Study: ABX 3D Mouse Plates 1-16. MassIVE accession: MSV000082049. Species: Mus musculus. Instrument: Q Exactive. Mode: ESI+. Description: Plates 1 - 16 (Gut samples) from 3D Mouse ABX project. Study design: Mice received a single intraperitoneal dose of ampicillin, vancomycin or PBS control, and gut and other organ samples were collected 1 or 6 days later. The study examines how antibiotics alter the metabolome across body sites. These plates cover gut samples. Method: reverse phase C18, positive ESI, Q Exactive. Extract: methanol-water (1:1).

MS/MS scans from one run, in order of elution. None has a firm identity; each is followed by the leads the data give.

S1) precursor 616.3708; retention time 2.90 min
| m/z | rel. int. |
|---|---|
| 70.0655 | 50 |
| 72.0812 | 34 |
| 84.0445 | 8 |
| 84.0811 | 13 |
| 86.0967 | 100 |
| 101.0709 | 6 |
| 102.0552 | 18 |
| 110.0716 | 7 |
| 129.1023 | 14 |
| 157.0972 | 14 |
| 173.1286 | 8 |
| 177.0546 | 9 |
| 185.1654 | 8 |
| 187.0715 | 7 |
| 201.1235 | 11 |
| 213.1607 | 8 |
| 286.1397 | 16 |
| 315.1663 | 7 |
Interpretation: By mass alone: 173.1286 C8H17N2O2+, 157.0972 C7H13N2O2+, 110.0716 C5H8N3+, 102.0552 C4H8NO2+, 101.0709 C4H9N2O+, 86.0967 C5H12N+, 84.0811 C5H10N+, 84.0445 C4H6NO+, 72.0812 C4H10N+, 70.0655 C4H8N+. Commonly read as 70.0655 (proline immonium), though other structures fit. Formula candidates: C32H50N5O7+, score 0.19.

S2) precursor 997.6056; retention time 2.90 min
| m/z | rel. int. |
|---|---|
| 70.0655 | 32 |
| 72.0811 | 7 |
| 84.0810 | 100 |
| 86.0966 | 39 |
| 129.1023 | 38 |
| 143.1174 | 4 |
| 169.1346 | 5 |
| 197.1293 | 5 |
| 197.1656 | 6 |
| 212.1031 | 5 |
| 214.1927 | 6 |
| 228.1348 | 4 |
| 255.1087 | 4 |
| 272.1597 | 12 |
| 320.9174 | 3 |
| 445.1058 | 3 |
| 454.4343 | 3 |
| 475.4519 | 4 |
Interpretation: Ion formula probably C45H81N12O13+.
Fragment ions: 70.0655 C4H8N+ | 72.0811 C4H10N+ | 84.0810 C5H10N+ | 86.0966 C5H12N+ | 143.1174 C7H15N2O+ | 169.1346 C9H17N2O+ | 197.1293 C10H17N2O2+ | 197.1656 C11H21N2O+ | 212.1031 C9H14N3O3+ | 228.1348 C10H18N3O3+

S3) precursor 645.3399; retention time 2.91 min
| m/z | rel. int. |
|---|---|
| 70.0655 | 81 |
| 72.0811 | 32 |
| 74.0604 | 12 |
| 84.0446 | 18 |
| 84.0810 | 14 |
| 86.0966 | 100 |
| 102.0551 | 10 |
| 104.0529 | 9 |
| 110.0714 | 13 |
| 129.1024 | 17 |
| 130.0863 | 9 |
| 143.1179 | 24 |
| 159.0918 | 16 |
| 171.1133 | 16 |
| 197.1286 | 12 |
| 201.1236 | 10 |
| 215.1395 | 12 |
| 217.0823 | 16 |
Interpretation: By mass alone: 171.1133 C8H15N2O2+, 159.0918 C10H11N2+, 143.1179 C7H15N2O+, 130.0863 C6H12NO2+, 110.0714 C5H8N3+, 102.0551 C4H8NO2+, 86.0966 C5H12N+, 84.0810 C5H10N+, 84.0446 C4H6NO+, 74.0604 C3H8NO+, 72.0811 C4H10N+, 70.0655 C4H8N+. Commonly read as 159.0918 (tryptophan immonium), 86.0966 (leucine or isoleucine immonium), 84.0446 (glutamate or glutamine fragment), though other structures fit.

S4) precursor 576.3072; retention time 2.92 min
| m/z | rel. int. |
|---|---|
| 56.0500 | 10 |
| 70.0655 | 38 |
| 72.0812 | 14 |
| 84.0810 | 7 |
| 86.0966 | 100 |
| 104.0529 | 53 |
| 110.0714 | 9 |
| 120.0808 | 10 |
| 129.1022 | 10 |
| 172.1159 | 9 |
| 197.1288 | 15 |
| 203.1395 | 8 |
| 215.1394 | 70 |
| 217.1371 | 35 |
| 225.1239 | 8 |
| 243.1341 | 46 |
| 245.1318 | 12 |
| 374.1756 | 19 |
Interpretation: Ion formula probably C25H46N5O8S+.
Fragment ions: 56.0500 C3H6N+ | 70.0655 C4H8N+ | 72.0812 C4H10N+ | 84.0810 C5H10N+ | 86.0966 C5H12N+ | 104.0529 C4H10NS+ | 110.0714 C5H8N3+ | 120.0808 C8H10N+ | 172.1159 C9H18NS+ | 197.1288 C10H17N2O2+ | 203.1395 C9H19N2O3+ | 215.1394 C10H19N2O3+ | 217.1371 C10H21N2OS+ | 225.1239 C11H17N2O3+ | 243.1341 C11H19N2O4+ | 374.1756 C16H28N3O5S+

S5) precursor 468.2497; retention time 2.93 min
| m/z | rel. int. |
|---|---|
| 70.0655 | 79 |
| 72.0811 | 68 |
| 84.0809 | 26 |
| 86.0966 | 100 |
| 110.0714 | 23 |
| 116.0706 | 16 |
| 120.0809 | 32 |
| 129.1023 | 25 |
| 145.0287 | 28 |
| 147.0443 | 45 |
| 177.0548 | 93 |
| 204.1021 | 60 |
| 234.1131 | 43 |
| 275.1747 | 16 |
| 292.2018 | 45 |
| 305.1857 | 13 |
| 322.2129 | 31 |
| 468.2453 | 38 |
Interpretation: [M+H]+ of C26H33N3O5; a weak lead is COc1cc(C=CC(=O)N(CCCCN)CCCNC(=O)C=Cc2ccc(O)cc2)ccc1O or something close to it. Likely class: Cinnamic acids and derivatives.
Chance of each structure for C26H33N3O5 [M+H]+: COc1cc(C=CC(=O)N(CCCCN)CCCNC(=O)C=Cc2ccc(O)cc2)ccc1O (0.09) | COc1cc(C=CC(=O)NCCCCNCCCNC(=O)C=Cc2ccc(O)cc2)ccc1O (0.07) | COc1cc(C=CC(=O)NCCCN(CCCCN)C(=O)C=Cc2ccc(O)cc2)ccc1O (0.06) | COc1cc(C=CC(=O)NCCCNCCCCNC(=O)C=Cc2ccc(O)cc2)ccc1O (0.06) | none of these (0.72)
Fragment ions: 70.0655 C4H8N+ | 72.0811 C4H10N+ | 84.0809 C5H10N+ | 86.0966 C5H12N+ | 110.0714 C5H8N3+ | 116.0706 C5H10NO2+ | 120.0809 C8H10N+ | 145.0287 C9H5O2+ | 147.0443 C9H7O2+ | 177.0548 C10H9O3+ | 204.1021 C12H14NO2+ | 234.1131 C13H16NO3+ | 275.1747 C16H23N2O2+ | 292.2018 C16H26N3O2+ | 305.1857 C17H25N2O3+ | 322.2129 C17H28N3O3+ | 468.2453 C26H34N3O5+ (precursor)

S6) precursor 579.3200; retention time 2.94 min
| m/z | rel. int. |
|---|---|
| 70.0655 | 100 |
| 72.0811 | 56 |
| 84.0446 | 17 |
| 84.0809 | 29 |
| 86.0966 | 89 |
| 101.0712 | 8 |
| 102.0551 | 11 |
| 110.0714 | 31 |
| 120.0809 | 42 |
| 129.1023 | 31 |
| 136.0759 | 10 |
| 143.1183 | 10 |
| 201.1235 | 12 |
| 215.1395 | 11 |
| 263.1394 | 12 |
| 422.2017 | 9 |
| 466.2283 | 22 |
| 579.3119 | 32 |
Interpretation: By mass alone: 143.1183 C7H15N2O+, 136.0759 C8H10NO+, 120.0809 C8H10N+, 110.0714 C5H8N3+, 102.0551 C4H8NO2+, 101.0712 C4H9N2O+, 86.0966 C5H12N+, 84.0809 C5H10N+, 84.0446 C4H6NO+, 72.0811 C4H10N+, 70.0655 C4H8N+. Commonly read as 120.0809 (phenylalanine immonium), 110.0714 (histidine immonium), 86.0966 (leucine or isoleucine immonium), though other structures fit.

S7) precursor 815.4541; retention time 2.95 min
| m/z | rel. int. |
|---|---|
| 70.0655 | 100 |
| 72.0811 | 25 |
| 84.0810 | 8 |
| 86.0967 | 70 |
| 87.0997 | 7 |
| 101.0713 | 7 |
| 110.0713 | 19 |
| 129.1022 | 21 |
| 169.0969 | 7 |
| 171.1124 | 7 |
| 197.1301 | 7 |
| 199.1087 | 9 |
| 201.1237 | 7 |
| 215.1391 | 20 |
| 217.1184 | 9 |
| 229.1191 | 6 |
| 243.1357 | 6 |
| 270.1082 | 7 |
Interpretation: By mass alone: 110.0713 C5H8N3+, 101.0713 C4H9N2O+, 86.0967 C5H12N+, 84.0810 C5H10N+, 72.0811 C4H10N+, 70.0655 C4H8N+. Commonly read as 110.0713 (histidine immonium), 86.0967 (leucine or isoleucine immonium), 70.0655 (proline immonium), though other structures fit.

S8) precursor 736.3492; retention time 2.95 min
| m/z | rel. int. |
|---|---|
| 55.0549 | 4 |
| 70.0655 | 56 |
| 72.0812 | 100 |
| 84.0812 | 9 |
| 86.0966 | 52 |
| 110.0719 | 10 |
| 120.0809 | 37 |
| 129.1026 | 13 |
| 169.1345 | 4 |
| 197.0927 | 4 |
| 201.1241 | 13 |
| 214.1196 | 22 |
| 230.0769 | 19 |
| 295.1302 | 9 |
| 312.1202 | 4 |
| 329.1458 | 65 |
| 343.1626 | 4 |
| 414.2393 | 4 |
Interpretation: C33H50N7O12+; most likely C33H49N7O12 as [M+H]+. No structure assigned.
Chance of each structure for C33H49N7O12 [M+H]+: CCC(C)C(NC(=O)C(CC(=O)O)NC(=O)C(CC(N)=O)NC(=O)C(N)C(C)C)C(=O)NC(Cc1ccccc1)C(=O)NC(CCC(=O)O)C(=O)O (in silico) (0.10) | none of these (0.90)
Fragment ions: 55.0549 C4H7+ | 70.0655 C4H8N+ | 72.0812 C4H10N+ | 84.0812 C5H10N+ | 86.0966 C5H12N+ | 110.0719 C5H8N3+ | 120.0809 C8H10N+ | 197.0927 C9H13N2O3+ | 201.1241 C9H17N2O3+ | 214.1196 C9H16N3O3+ | 230.0769 C8H12N3O5+ | 343.1626 C14H23N4O6+ | 414.2393 C23H32N3O4+

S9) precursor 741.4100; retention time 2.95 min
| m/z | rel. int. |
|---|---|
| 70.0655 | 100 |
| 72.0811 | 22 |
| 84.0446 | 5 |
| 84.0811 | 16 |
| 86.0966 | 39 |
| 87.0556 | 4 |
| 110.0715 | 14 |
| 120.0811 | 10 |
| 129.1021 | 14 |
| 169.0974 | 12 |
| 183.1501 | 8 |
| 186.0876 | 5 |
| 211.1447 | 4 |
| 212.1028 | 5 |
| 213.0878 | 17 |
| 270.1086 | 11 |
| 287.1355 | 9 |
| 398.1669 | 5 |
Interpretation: By mass alone: 169.0974 C8H13N2O2+, 120.0811 C8H10N+, 110.0715 C5H8N3+, 86.0966 C5H12N+, 84.0811 C5H10N+, 72.0811 C4H10N+, 70.0655 C4H8N+. Commonly read as 86.0966 (leucine or isoleucine immonium), 84.0811 (lysine or pipecolate immonium), 70.0655 (proline immonium), though other structures fit. Formula candidates: C36H61N4O10S+, score 0.14.

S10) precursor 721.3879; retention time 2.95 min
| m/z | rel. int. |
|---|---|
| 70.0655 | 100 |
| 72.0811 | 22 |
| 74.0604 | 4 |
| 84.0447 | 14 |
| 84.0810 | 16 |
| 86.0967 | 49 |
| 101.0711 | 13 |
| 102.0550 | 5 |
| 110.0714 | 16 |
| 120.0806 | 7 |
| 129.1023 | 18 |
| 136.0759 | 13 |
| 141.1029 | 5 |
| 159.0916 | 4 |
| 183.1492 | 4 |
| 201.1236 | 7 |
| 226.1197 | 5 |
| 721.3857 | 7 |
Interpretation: Ion formula probably C33H53N8O10+. Another ion of the same compound would help confirm this.
Fragment ions: 70.0655 C4H8N+ | 72.0811 C4H10N+ | 84.0447 C4H6NO+ | 84.0810 C5H10N+ | 86.0967 C5H12N+ | 101.0711 C4H9N2O+ | 102.0550 C4H8NO2+ | 110.0714 C5H8N3+ | 120.0806 C8H10N+ | 136.0759 C8H10NO+ | 141.1029 C7H13N2O+ | 159.0916 C10H11N2+ | 183.1492 C10H19N2O+ | 201.1236 C9H17N2O3+ | 226.1197 C10H16N3O3+ | 721.3857 C33H53N8O10+ (precursor)

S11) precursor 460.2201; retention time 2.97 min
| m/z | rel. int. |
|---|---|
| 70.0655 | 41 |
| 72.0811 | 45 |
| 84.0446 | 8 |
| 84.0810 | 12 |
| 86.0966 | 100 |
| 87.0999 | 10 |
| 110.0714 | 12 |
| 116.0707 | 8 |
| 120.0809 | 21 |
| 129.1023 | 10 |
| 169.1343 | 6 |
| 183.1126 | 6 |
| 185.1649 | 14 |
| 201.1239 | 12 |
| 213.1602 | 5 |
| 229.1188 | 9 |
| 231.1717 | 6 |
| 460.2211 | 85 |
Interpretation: Ion formula probably C22H30N5O6+. Another ion of the same compound would help confirm this.
Fragment ions: 70.0655 C4H8N+ | 72.0811 C4H10N+ | 84.0446 C4H6NO+ | 84.0810 C5H10N+ | 86.0966 C5H12N+ | 110.0714 C5H8N3+ | 116.0707 C5H10NO2+ | 120.0809 C8H10N+ | 169.1343 C9H17N2O+ | 183.1126 C9H15N2O2+ | 185.1649 C10H21N2O+ | 201.1239 C9H17N2O3+ | 213.1602 C11H21N2O2+ | 229.1188 C10H17N2O4+ | 460.2211 C22H30N5O6+ (precursor)

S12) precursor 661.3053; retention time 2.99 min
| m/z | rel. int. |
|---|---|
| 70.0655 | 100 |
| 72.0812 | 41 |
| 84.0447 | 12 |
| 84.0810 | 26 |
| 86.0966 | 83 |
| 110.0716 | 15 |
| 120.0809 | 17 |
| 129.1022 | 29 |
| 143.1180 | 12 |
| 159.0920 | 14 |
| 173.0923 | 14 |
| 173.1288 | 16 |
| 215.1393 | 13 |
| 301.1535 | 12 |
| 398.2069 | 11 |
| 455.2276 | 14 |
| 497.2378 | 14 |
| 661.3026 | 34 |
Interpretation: C30H46N4NaO11+; most likely C30H46N4O11 as [M+Na]+. No structure assigned. A better scan would help confirm this.
Chance of each structure for C30H46N4O11 [M+Na]+: CC(C)CC(NC(=O)C(NCC(=O)C(O)C(O)C(O)CO)C(C)O)C(=O)NC(Cc1ccccc1)C(=O)N1CCCC1C(=O)O (in silico) (0.08) | CC(C)CC(NC(=O)C1CCCN1C(=O)C(NCC(=O)C(O)C(O)C(O)CO)C(C)O)C(=O)NC(Cc1ccccc1)C(=O)O (in silico) (0.06) | none of these (0.86)
Fragment ions: 70.0655 C4H8N+ | 72.0812 C4H10N+ | 84.0447 C4H6NO+ | 84.0810 C5H10N+ | 86.0966 C5H12N+ | 110.0716 C5H8N3+ | 120.0809 C8H10N+ | 143.1180 C7H15N2O+ | 159.0920 C10H11N2+ | 173.0923 C7H13N2O3+ | 173.1288 C8H17N2O2+ | 215.1393 C10H19N2O3+ | 301.1535 C15H22N2NaO3+ | 661.3026 C30H46N4NaO11+ (precursor)

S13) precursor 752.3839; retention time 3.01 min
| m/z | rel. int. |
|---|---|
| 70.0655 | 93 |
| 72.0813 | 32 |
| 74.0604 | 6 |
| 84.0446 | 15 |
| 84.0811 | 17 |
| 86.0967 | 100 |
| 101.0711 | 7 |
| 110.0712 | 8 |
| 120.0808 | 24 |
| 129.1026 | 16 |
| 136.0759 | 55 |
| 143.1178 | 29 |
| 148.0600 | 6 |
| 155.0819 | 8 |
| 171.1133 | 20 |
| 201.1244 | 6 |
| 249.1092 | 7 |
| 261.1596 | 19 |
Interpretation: By mass alone: 171.1133 C8H15N2O2+, 155.0819 C7H11N2O2+, 143.1178 C7H15N2O+, 136.0759 C8H10NO+, 120.0808 C8H10N+, 110.0712 C5H8N3+, 101.0711 C4H9N2O+, 86.0967 C5H12N+, 84.0811 C5H10N+, 84.0446 C4H6NO+, 74.0604 C3H8NO+, 72.0813 C4H10N+, 70.0655 C4H8N+. Commonly read as 136.0759 (tyrosine immonium), 120.0808 (phenylalanine immonium), 86.0967 (leucine or isoleucine immonium), though other structures fit.

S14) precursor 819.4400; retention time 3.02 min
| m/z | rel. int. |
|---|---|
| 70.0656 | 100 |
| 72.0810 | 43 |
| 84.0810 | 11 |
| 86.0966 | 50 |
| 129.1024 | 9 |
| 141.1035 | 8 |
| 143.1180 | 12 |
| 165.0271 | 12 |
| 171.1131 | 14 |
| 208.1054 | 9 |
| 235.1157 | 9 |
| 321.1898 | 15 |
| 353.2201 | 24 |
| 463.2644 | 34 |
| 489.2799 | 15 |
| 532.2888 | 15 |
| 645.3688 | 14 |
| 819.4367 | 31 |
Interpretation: By mass alone: 171.1131 C8H15N2O2+, 143.1180 C7H15N2O+, 86.0966 C5H12N+, 84.0810 C5H10N+, 72.0810 C4H10N+, 70.0656 C4H8N+. Commonly read as 86.0966 (leucine or isoleucine immonium), 70.0656 (proline immonium), though other structures fit.

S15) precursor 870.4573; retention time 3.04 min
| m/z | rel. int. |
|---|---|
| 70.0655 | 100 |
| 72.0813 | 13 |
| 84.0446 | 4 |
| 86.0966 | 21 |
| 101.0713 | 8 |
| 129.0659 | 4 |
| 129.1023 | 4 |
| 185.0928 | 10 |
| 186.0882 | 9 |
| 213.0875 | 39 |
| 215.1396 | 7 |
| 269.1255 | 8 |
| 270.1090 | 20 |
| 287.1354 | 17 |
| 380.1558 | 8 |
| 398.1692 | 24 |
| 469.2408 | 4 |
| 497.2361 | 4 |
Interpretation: C38H64N9O14+; most likely C38H63N9O14 as [M+H]+. No structure assigned. Likely class: Polypeptides.
Fragment ions: 70.0655 C4H8N+ | 72.0813 C4H10N+ | 86.0966 C5H12N+ | 101.0713 C4H9N2O+ | 129.0659 C5H9N2O2+ | 185.0928 C8H13N2O3+ | 186.0882 C7H12N3O3+ | 213.0875 C9H13N2O4+ | 215.1396 C10H19N2O3+ | 287.1354 C11H19N4O5+ | 398.1692 C17H20N9O3+

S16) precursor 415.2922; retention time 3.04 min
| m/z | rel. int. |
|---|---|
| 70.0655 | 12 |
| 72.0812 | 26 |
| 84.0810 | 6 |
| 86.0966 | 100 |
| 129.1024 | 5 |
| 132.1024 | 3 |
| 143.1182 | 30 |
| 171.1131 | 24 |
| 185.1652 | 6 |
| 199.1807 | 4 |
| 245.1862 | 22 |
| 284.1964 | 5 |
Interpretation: [M+H]+ of C20H38N4O5; a weak lead is CC(C)CC(NC(=O)C(CC(C)C)NC(=O)C(NC(=O)C(C)N)C(C)C)C(=O)O or something close to it. Likely class: Polypeptides.
Fragment ions: 70.0655 C4H8N+ | 72.0812 C4H10N+ | 84.0810 C5H10N+ | 86.0966 C5H12N+ | 143.1182 C7H15N2O+ | 171.1131 C8H15N2O2+ | 185.1652 C10H21N2O+ | 199.1807 C11H23N2O+ | 245.1862 C12H25N2O3+ | 284.1964 C14H26N3O3+

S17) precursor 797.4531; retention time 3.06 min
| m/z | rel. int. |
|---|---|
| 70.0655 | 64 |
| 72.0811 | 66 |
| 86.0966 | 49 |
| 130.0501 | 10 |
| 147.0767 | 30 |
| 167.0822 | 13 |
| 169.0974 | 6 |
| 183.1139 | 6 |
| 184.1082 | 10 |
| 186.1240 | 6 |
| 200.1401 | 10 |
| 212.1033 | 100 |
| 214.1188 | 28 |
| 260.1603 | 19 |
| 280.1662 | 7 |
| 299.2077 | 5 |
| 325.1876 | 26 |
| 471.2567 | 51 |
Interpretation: C35H61N10O11+; most likely C35H60N10O11 as [M+H]+. No structure assigned. Likely class: Polypeptides.
Fragment ions: 70.0655 C4H8N+ | 72.0811 C4H10N+ | 86.0966 C5H12N+ | 130.0501 C5H8NO3+ | 147.0767 C5H11N2O3+ | 167.0822 C8H11N2O2+ | 169.0974 C8H13N2O2+ | 183.1139 C9H15N2O2+ | 184.1082 C8H14N3O2+ | 186.1240 C8H16N3O2+ | 200.1401 C9H18N3O2+ | 212.1033 C9H14N3O3+ | 214.1188 C9H16N3O3+ | 260.1603 C11H22N3O4+ | 280.1662 C14H22N3O3+ | 299.2077 C14H27N4O3+

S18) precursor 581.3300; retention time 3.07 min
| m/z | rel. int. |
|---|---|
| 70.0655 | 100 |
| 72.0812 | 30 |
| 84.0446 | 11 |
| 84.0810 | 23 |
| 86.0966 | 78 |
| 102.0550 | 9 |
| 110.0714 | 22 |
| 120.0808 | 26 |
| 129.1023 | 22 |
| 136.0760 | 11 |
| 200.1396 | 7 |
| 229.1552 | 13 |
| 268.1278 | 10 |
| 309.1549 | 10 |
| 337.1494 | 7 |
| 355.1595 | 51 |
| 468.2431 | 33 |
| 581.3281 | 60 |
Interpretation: By mass alone: 136.0760 C8H10NO+, 120.0808 C8H10N+, 110.0714 C5H8N3+, 102.0550 C4H8NO2+, 86.0966 C5H12N+, 84.0810 C5H10N+, 84.0446 C4H6NO+, 72.0812 C4H10N+, 70.0655 C4H8N+. Commonly read as 120.0808 (phenylalanine immonium), 110.0714 (histidine immonium), 86.0966 (leucine or isoleucine immonium), though other structures fit. Formula candidates: C26H49N2O12+, score 0.10.

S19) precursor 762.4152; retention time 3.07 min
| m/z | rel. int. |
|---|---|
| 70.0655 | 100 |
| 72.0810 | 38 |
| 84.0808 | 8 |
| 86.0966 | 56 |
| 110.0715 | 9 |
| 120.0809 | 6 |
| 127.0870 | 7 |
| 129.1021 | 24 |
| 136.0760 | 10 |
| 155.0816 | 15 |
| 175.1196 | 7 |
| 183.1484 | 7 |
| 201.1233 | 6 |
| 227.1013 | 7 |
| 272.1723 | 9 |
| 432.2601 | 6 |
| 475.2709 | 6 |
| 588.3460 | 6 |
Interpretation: Ion formula probably C33H57N9NaO10+. Another ion of the same compound would help confirm this.
Fragment ions: 70.0655 C4H8N+ | 72.0810 C4H10N+ | 84.0808 C5H10N+ | 86.0966 C5H12N+ | 110.0715 C5H8N3+ | 120.0809 C8H10N+ | 127.0870 C6H11N2O+ | 136.0760 C8H10NO+ | 155.0816 C7H11N2O2+ | 175.1196 C6H15N4O2+ | 201.1233 C9H17N2O3+ | 272.1723 C11H22N5O3+

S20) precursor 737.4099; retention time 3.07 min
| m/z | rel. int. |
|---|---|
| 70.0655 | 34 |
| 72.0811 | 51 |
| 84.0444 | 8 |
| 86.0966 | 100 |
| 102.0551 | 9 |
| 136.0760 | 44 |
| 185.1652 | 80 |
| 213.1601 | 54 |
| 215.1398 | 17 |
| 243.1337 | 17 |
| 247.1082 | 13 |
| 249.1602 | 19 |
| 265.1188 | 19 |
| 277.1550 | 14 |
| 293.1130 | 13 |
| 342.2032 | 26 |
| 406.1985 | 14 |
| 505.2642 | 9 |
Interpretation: C35H57N6O11+; most likely C35H56N6O11 as [M+H]+. No structure assigned.
Fragment ions: 70.0655 C4H8N+ | 72.0811 C4H10N+ | 84.0444 C4H6NO+ | 86.0966 C5H12N+ | 102.0551 C4H8NO2+ | 136.0760 C8H10NO+ | 185.1652 C10H21N2O+ | 213.1601 C11H21N2O2+ | 215.1398 C10H19N2O3+ | 243.1337 C11H19N2O4+ | 247.1082 C13H15N2O3+ | 249.1602 C14H21N2O2+ | 265.1188 C13H17N2O4+ | 277.1550 C15H21N2O3+ | 293.1130 C14H17N2O5+ | 342.2032 C16H28N3O5+ | 406.1985 C20H28N3O6+

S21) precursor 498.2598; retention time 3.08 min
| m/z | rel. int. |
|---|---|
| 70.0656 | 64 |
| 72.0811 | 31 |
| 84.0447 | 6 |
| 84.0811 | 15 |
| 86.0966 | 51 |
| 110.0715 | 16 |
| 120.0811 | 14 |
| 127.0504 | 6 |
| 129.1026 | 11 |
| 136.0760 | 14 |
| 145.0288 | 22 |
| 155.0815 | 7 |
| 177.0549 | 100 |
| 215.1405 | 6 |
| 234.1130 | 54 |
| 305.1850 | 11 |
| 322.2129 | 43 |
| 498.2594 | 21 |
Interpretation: [M+H]+ of C27H35N3O6; a weak lead is COc1cc(C=CC(=O)NCCCCN(CCCN)C(=O)C=Cc2ccc(O)c(OC)c2)ccc1O or something close to it.
Chance of each structure for C27H35N3O6 [M+H]+: Di-feruloyl-spermidine, COc1cc(C=CC(=O)NCCCCNCCCNC(=O)C=Cc2ccc(O)c(OC)c2)ccc1O (0.12) | COc1cc(C=CC(=O)NCCCN(CCCCN)C(=O)C=Cc2ccc(O)c(OC)c2)ccc1O (0.05) | COc1cc(C=CC(=O)NCCCCN(CCCN)C(=O)C=Cc2ccc(O)c(OC)c2)ccc1O (0.04) | none of these (0.79)
Fragment ions: 70.0656 C4H8N+ | 72.0811 C4H10N+ | 84.0447 C4H6NO+ | 84.0811 C5H10N+ | 86.0966 C5H12N+ | 110.0715 C5H8N3+ | 120.0811 C8H10N+ | 127.0504 C5H7N2O2+ | 136.0760 C8H10NO+ | 145.0288 C9H5O2+ | 155.0815 C7H11N2O2+ | 177.0549 C10H9O3+ | 234.1130 C13H16NO3+ | 322.2129 C17H28N3O3+ | 498.2594 C27H36N3O6+ (precursor)

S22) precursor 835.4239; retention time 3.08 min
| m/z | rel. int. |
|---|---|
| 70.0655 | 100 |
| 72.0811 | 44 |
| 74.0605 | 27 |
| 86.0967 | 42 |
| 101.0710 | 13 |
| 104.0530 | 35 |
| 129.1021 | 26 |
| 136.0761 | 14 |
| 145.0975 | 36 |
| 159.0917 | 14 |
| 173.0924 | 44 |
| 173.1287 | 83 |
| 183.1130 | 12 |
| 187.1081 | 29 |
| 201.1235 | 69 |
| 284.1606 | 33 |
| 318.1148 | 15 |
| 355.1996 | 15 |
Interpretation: Ion formula probably C35H63N8O13S+.
Chance of each structure for C35H62N8O13S [M+H]+: CSCCC(NC(=O)C(C)NC(=O)C(NC(=O)C(NC(=O)C(N)C(C)O)C(C)C)C(C)O)C(=O)NC(CC(=O)O)C(=O)NC(C(=O)NC(C(=O)O)C(C)C)C(C)C (in silico) (0.13) | none of these (0.87)
Fragment ions: 70.0655 C4H8N+ | 72.0811 C4H10N+ | 74.0605 C3H8NO+ | 86.0967 C5H12N+ | 101.0710 C4H9N2O+ | 104.0530 C4H10NS+ | 136.0761 C8H10NO+ | 145.0975 C6H13N2O2+ | 159.0917 C10H11N2+ | 173.0924 C7H13N2O3+ | 173.1287 C8H17N2O2+ | 187.1081 C8H15N2O3+ | 201.1235 C9H17N2O3+ | 284.1606 C13H22N3O4+ | 355.1996 C17H23N8O+

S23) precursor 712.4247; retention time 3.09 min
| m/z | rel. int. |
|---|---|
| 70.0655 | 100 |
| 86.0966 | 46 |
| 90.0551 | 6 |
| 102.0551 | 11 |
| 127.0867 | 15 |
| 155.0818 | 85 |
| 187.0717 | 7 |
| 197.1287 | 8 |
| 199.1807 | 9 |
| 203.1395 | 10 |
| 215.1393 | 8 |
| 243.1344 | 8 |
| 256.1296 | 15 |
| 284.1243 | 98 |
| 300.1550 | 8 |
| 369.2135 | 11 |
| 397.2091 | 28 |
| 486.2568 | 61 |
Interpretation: C33H58N7O10+; most likely C33H57N7O10 as [M+H]+. No structure assigned.
Fragment ions: 70.0655 C4H8N+ | 86.0966 C5H12N+ | 90.0551 C3H8NO2+ | 102.0551 C4H8NO2+ | 127.0867 C6H11N2O+ | 155.0818 C7H11N2O2+ | 187.0717 C7H11N2O4+ | 197.1287 C10H17N2O2+ | 199.1807 C11H23N2O+ | 203.1395 C9H19N2O3+ | 215.1393 C10H19N2O3+ | 243.1344 C11H19N2O4+ | 256.1296 C11H18N3O4+ | 284.1243 C12H18N3O5+ | 300.1550 C13H22N3O5+ | 397.2091 C18H29N4O6+ | 486.2568 C21H36N5O8+

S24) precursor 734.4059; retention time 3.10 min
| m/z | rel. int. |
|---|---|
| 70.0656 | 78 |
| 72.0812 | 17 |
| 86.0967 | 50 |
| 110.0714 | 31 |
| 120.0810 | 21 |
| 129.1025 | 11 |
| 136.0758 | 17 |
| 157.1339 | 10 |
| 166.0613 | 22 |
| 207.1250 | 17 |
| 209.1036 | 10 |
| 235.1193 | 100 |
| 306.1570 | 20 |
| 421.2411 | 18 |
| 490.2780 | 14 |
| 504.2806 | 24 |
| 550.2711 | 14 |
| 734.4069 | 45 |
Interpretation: C33H57N7NaO10+; most likely C33H57N7O10 as [M+Na]+. No structure assigned. Another ion of the same compound would help confirm this.
Fragment ions: 70.0656 C4H8N+ | 72.0812 C4H10N+ | 86.0967 C5H12N+ | 110.0714 C5H8N3+ | 120.0810 C8H10N+ | 136.0758 C8H10NO+ | 157.1339 C8H17N2O+ | 166.0613 C7H8N3O2+ | 207.1250 C10H15N4O+ | 209.1036 C9H13N4O2+ | 235.1193 C11H15N4O2+ | 550.2711 C23H39N6NaO8+• | 734.4069 C33H57N7NaO10+ (precursor)

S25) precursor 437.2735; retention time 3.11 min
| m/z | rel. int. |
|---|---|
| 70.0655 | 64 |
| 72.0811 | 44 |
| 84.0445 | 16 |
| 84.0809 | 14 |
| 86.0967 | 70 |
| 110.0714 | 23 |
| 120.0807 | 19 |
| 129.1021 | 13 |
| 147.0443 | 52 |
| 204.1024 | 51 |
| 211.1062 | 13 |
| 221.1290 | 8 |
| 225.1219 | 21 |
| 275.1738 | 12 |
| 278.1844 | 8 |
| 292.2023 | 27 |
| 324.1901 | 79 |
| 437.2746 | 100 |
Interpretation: C20H38N4NaO5+; most likely C20H38N4O5 as [M+Na]+. No structure assigned.
Fragment ions: 70.0655 C4H8N+ | 72.0811 C4H10N+ | 84.0445 C4H6NO+ | 84.0809 C5H10N+ | 86.0967 C5H12N+ | 110.0714 C5H8N3+ | 120.0807 C8H10N+ | 147.0443 C9H7O2+ | 204.1024 C12H14NO2+ | 211.1062 C8H16N2NaO3+ | 221.1290 C12H17N2O2+ | 225.1219 C9H18N2NaO3+ | 275.1738 C14H24N2NaO2+ | 278.1844 C13H25N3NaO2+ | 292.2023 C16H26N3O2+ | 324.1901 C14H27N3NaO4+ | 437.2746 C20H38N4NaO5+ (precursor)
